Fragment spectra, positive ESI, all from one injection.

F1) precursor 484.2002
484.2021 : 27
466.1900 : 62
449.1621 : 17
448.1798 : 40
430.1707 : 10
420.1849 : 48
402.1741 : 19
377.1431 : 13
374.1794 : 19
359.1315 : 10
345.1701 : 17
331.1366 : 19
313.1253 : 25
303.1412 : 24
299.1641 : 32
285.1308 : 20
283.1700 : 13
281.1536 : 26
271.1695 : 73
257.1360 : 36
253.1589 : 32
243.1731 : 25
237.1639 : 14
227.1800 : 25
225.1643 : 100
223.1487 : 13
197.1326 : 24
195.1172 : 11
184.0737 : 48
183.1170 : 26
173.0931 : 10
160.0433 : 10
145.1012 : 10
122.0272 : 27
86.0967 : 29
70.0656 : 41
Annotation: Mass differences fit H2O to 466.1900, H2O + NH3 to 449.1621, 2 H2O to 448.1798, CH2O2 + H2O to 420.1849. Ranked ion formulas (unconfirmed): C23H34NO8S+, score 0.64. Assuming C23H34NO8S+: fragment formulas: 466.1900 C23H32NO7S+, 449.1621 C23H29O7S+, 448.1798 C23H30NO6S+, 420.1849 C22H30NO5S+, 402.1741 C22H28NO4S+, 377.1431 C20H25O5S+, 374.1794 C21H28NO3S+, 359.1315 C20H23O4S+, 345.1701 C20H25O5+, 331.1366 C19H23O3S+, 303.1412 C18H23O2S+, 299.1641 C19H23O3+, 285.1308 C18H21OS+, 283.1700 C19H23O2+, 281.1536 C19H21O2+, 271.1695 C18H23O2+, 257.1360 C17H21S+, 253.1589 C18H21O+, 237.1639 C18H21+, 227.1800 C17H23+, 225.1643 C17H21+, 223.1487 C17H19+, 197.1326 C15H17+, 195.1172 C15H15+, 183.1170 C14H15+, 160.0433 C6H10NO2S+, 145.1012 C11H13+, 122.0272 C3H8NO2S+, 86.0967 C5H12N+, 70.0656 C4H8N+. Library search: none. RT = 496 s

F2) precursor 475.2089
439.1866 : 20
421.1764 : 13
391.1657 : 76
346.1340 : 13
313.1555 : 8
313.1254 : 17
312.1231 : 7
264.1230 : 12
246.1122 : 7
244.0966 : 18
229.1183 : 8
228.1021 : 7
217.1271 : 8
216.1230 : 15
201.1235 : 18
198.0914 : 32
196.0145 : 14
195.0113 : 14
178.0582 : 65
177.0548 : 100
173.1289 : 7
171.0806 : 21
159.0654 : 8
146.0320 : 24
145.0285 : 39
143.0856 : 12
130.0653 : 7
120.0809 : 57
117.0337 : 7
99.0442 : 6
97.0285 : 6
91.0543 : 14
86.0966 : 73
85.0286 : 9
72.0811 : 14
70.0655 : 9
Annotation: Mass differences fit 3 H2O to 421.1764. Fragments with one fitting formula: 173.1289 C8H17N2O2+, 159.0654 C7H11O4+, 143.0856 C11H11+, 130.0653 C9H8N+, 120.0809 C8H10N+, 99.0442 C5H7O2+, 97.0285 C5H5O2+, 91.0543 C7H7+, 86.0966 C5H12N+, 85.0286 C4H5O2+, 72.0811 C4H10N+, 70.0655 C4H8N+. Commonly read as 120.0809 (phenylalanine immonium), 86.0966 (leucine or isoleucine immonium), though other structures fit. Formula: undetermined. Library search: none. RT = 487 s

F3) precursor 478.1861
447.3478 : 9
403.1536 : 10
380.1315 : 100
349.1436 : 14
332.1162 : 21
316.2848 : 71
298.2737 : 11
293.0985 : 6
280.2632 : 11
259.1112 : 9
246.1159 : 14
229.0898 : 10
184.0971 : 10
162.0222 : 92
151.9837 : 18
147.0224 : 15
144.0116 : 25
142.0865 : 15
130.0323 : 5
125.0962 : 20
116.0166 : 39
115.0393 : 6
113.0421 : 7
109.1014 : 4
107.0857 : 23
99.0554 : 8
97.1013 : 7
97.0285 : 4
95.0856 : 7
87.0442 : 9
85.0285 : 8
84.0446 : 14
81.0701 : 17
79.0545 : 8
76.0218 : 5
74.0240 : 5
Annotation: Likely formula C19H31N3O9S ([M+H]+, ion C19H32N3O9S+). Likely class: Carboxylic acids and derivatives. (p = 0.97). RT = 567 s.
Peak assignments: 74.0240 = C2H4NO2+; 76.0218 = C2H6NS+; 79.0545 = C6H7+; 81.0701 = C6H9+; 84.0446 = C4H6NO+; 85.0285 = C4H5O2+; 87.0442 = C4H7O2+; 95.0856 = C7H11+; 97.0285 = C5H5O2+; 97.1013 = C7H13+; 99.0554 = C4H7N2O+; 107.0857 = C8H11+; 109.1014 = C8H13+; 113.0421 = C6H9S+; 115.0393 = C5H7O3+; 116.0166 = C4H6NOS+; 125.0962 = C8H13O+; 130.0323 = C5H8NOS+; 142.0865 = C7H12NO2+; 144.0116 = C5H6NO2S+; 151.9837 = C2H2NO7+; 162.0222 = C5H8NO3S+; 184.0971 = C9H14NO3+; 229.0898 = C11H17O3S+; 246.1159 = C11H20NO3S+; 293.0985 = C10H17N2O8+; 332.1162 = C14H22NO6S+; 349.1436 = C14H25N2O6S+; 403.1536 = C17H27N2O7S+ (C2H5NO2 lost)
Ranked candidates for C19H31N3O9S [M+H]+: NC(CCC(=O)NC(CSC1CC(=O)OC1CCCCCO)C(=O)NCC(=O)O)C(=O)O (in silico) (0.12); not listed (0.88)

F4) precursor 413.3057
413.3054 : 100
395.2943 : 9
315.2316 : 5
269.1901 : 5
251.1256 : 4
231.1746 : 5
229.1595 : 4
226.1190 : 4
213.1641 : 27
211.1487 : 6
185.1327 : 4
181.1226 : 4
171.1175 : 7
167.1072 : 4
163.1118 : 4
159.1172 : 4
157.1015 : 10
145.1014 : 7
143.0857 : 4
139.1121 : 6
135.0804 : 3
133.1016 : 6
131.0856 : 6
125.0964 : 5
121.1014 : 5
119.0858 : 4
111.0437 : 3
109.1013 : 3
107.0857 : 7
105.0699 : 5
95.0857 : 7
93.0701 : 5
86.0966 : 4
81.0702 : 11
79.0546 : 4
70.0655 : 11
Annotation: Mass differences fit H2O to 395.2943. Fragments with one fitting formula: 171.1175 C13H15+, 167.1072 C10H15O2+, 163.1118 C11H15O+, 159.1172 C12H15+, 157.1015 C12H13+, 145.1014 C11H13+, 143.0857 C11H11+, 139.1121 C9H15O+, 135.0804 C9H11O+, 133.1016 C10H13+, 131.0856 C10H11+, 125.0964 C8H13O+, 121.1014 C9H13+, 119.0858 C9H11+, 109.1013 C8H13+, 107.0857 C8H11+, 105.0699 C8H9+, 95.0857 C7H11+, 93.0701 C7H9+, 86.0966 C5H12N+, 81.0702 C6H9+, 79.0546 C6H7+, 70.0655 C4H8N+. Commonly read as 70.0655 (proline immonium), though other structures fit. Formula: undetermined. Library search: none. RT = 528 s

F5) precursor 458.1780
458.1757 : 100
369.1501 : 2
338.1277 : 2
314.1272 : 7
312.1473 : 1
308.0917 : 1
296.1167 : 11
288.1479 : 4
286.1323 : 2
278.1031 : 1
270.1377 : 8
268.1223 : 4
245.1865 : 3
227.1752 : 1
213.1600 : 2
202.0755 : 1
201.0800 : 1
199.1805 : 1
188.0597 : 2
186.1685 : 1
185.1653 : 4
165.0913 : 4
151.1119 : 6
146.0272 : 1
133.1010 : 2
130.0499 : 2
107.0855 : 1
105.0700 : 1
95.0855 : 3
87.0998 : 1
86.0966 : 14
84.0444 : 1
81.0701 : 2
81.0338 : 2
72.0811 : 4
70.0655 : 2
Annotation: Fragments with one fitting formula: 151.1119 C10H15O+, 133.1010 C10H13+, 130.0499 C5H8NO3+, 107.0855 C8H11+, 105.0700 C8H9+, 95.0855 C7H11+, 86.0966 C5H12N+, 84.0444 C4H6NO+, 81.0701 C6H9+, 81.0338 C5H5O+, 72.0811 C4H10N+, 70.0655 C4H8N+. Commonly read as 86.0966 (leucine or isoleucine immonium), though other structures fit. Formula: undetermined. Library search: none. RT = 511 s

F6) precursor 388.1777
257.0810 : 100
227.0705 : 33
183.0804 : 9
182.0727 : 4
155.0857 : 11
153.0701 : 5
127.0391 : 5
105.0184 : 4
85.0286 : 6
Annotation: Likely formula C21H22O6 ([M+NH4]+, ion C21H26NO6+). (p = 0.82). RT = 572 s.
Peak assignments: 85.0286 = C4H5O2+; 105.0184 = C3H5O4+; 127.0391 = C6H7O3+; 153.0701 = C12H9+; 155.0857 = C12H11+; 183.0804 = C13H11O+; 227.0705 = C14H11O3+; 257.0810 = C15H13O4+

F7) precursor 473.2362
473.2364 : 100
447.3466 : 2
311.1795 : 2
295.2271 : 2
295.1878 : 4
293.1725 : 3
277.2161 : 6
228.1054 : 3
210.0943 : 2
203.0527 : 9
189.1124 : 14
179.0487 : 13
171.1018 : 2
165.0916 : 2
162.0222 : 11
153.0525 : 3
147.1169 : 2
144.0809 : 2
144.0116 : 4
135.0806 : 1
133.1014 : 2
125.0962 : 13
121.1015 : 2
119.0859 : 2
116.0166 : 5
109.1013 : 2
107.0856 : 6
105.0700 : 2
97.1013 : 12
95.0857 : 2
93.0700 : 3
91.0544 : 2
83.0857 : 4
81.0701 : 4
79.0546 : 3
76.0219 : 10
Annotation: Mass differences fit C6H12O6 to 293.1725. Fragments with one fitting formula: 171.1018 C9H15O3+, 165.0916 C10H13O2+, 147.1169 C11H15+, 144.0809 C10H10N+, 135.0806 C9H11O+, 133.1014 C10H13+, 125.0962 C8H13O+, 121.1015 C9H13+, 119.0859 C9H11+, 109.1013 C8H13+, 107.0856 C8H11+, 105.0700 C8H9+, 97.1013 C7H13+, 95.0857 C7H11+, 93.0700 C7H9+, 91.0544 C7H7+, 83.0857 C6H11+, 81.0701 C6H9+, 79.0546 C6H7+. Formula: undetermined. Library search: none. RT = 549 s

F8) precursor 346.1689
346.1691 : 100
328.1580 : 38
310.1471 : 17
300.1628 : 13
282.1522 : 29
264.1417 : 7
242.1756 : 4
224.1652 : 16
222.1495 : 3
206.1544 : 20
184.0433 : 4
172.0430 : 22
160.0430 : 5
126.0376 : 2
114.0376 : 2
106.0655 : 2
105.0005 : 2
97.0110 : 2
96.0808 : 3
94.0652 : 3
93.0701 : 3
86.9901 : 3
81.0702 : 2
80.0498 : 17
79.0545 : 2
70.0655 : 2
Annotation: Likely formula C16H27NO5S ([M+H]+, ion C16H28NO5S+). (p = 0.86). RT = 529 s.
Peak assignments: 70.0655 = C4H8N+; 79.0545 = C6H7+; 80.0498 = C5H6N+; 81.0702 = C6H9+; 86.9901 = C3H3OS+; 93.0701 = C7H9+; 94.0652 = C6H8N+; 96.0808 = C6H10N+; 97.0110 = C5H5S+; 105.0005 = C3H5O2S+; 106.0655 = C7H8N+; 114.0376 = C5H8NS+; 126.0376 = C6H8NS+; 160.0430 = C6H10NO2S+; 172.0430 = C7H10NO2S+; 184.0433 = C8H10NO2S+; 206.1544 = C13H20NO+; 222.1495 = C13H20NO2+; 224.1652 = C13H22NO2+; 242.1756 = C13H24NO3+; 264.1417 = C15H22NOS+ (CH6O4 lost); 282.1522 = C15H24NO2S+ (CH2O2 + H2O lost); 300.1628 = C15H26NO3S+ (CH2O2 lost); 310.1471 = C16H24NO3S+ (2 H2O lost); 328.1580 = C16H26NO4S+ (H2O lost); 346.1691 = precursor

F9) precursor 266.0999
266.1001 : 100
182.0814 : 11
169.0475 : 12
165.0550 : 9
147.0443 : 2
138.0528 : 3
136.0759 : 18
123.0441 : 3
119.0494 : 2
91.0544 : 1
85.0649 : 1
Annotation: Ion formula probably C11H17NNaO5+. Another ion of the same compound would help confirm this. (p = 0.86). RT = 509 s.
Peak assignments: 85.0649 = C5H9O+; 91.0544 = C7H7+; 119.0494 = C8H7O+; 123.0441 = C7H7O2+; 136.0759 = C8H10NO+; 138.0528 = C5H9NNaO2+; 147.0443 = C9H7O2+; 165.0550 = C9H9O3+; 169.0475 = C6H10NaO4+ (C5H7NO lost); 182.0814 = C9H12NO3+ (C2H5NaO2 lost); 266.1001 = precursor

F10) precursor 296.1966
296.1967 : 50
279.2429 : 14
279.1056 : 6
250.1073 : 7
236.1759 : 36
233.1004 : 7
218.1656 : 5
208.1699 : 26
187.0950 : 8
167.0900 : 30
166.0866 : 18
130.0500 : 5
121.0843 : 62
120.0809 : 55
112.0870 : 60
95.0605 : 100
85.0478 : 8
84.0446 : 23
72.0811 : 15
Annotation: Mass differences fit C2H4O2 to 236.1759. Ranked ion formulas (unconfirmed): C15H26N3O3+, score 0.89. The first would be C15H25N3O3 as [M+H]+. Assuming C15H26N3O3+: fragments: 236.1759 C13H22N3O+, 218.1656 C13H20N3+, 208.1699 C13H22NO+, 166.0866 C9H12NO2+, 130.0500 C5H8NO3+, 120.0809 C8H10N+, 112.0870 C5H10N3+, 95.0605 C5H7N2+, 84.0446 C4H6NO+, 72.0811 C4H10N+. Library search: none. RT = 488 s

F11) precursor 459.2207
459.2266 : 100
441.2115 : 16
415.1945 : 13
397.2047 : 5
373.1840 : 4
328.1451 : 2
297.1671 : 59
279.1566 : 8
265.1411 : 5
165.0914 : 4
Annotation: Mass differences fit H2O to 441.2115, C6H10O5 to 297.1671, C6H12O6 to 279.1566. Fragments with one fitting formula: 165.0914 C10H13O2+. Formula: undetermined. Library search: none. RT = 532 s

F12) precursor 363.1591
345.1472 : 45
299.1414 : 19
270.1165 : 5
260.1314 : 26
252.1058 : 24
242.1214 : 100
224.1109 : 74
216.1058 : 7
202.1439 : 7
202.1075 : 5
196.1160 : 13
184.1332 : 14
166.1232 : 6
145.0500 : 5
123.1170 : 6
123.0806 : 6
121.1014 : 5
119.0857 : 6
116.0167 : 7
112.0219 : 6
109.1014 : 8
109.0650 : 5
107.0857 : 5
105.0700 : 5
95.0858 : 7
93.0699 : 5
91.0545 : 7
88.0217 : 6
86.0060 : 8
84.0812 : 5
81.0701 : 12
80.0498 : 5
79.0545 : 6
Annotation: Likely formula C15H26N2O6S ([M+H]+, ion C15H27N2O6S+). Likely class: Carboxylic acids and derivatives. (p = 0.81). RT = 551 s.
Peak assignments: 79.0545 = C6H7+; 80.0498 = C5H6N+; 81.0701 = C6H9+; 84.0812 = C5H10N+; 86.0060 = C3H4NS+; 88.0217 = C3H6NS+; 91.0545 = C7H7+; 93.0699 = C7H9+; 95.0858 = C7H11+; 105.0700 = C8H9+; 107.0857 = C8H11+; 109.0650 = C7H9O+; 109.1014 = C8H13+; 112.0219 = C5H6NS+; 116.0167 = C4H6NOS+; 119.0857 = C9H11+; 121.1014 = C9H13+; 123.0806 = C8H11O+; 123.1170 = C9H15+; 145.0500 = C6H9O4+; 166.1232 = C10H16NO+; 184.1332 = C10H18NO2+; 196.1160 = C11H18NS+; 202.1075 = C9H16NO4+; 202.1439 = C10H20NO3+; 216.1058 = C10H18NO2S+; 224.1109 = C12H18NOS+; 242.1214 = C12H20NO2S+; 252.1058 = C13H18NO2S+; 260.1314 = C12H22NO3S+; 270.1165 = C13H20NO3S+ (C2H7NO3 lost); 345.1472 = C15H25N2O5S+ (H2O lost)
Ranked candidates for C15H26N2O6S [M+H]+: O=C(O)CCCCCCCC(O)C1NC(C(=O)NCC(=O)O)CS1 (in silico) (0.15); not listed (0.85)

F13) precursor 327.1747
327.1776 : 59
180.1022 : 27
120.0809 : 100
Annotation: Fragments with one fitting formula: 120.0809 C8H10N+. Commonly read as 120.0809 (phenylalanine immonium), though other structures fit. Ranked ion formulas (unconfirmed): C16H27N2O3S+, score 0.19. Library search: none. RT = 511 s

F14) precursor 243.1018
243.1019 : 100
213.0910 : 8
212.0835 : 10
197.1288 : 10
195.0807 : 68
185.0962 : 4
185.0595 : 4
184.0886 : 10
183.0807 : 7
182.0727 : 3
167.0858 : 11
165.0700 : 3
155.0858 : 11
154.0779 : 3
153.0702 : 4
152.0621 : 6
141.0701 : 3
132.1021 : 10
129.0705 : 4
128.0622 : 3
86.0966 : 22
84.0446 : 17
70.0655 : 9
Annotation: Mass differences fit CH2O to 213.0910. Fragments with one fitting formula: 155.0858 C12H11+, 132.1021 C6H14NO2+, 129.0705 C10H9+, 86.0966 C5H12N+, 84.0446 C4H6NO+, 70.0655 C4H8N+. Commonly read as 86.0966 (leucine or isoleucine immonium), 84.0446 (glutamate or glutamine fragment), though other structures fit. Formula: undetermined. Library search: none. RT = 521 s

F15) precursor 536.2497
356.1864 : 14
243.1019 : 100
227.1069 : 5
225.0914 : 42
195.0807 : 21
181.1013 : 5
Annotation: Likely formula C27H37NO10 ([M+H]+, ion C27H38NO10+). (p = 0.85). RT = 542 s.
Peak assignments: 181.1013 = C14H13+; 195.0807 = C14H11O+; 225.0914 = C15H13O2+; 227.1069 = C15H15O2+; 243.1019 = C15H15O3+; 356.1864 = C21H26NO4+

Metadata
Source: Solanum lycopersicum
Mass spectrometer: Q Exactive
Material: Locular Tissue
Method: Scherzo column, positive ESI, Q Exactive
Extract: methanol-water (1:1)
Dataset: Tomato Endophyte Positive Mode
MassIVE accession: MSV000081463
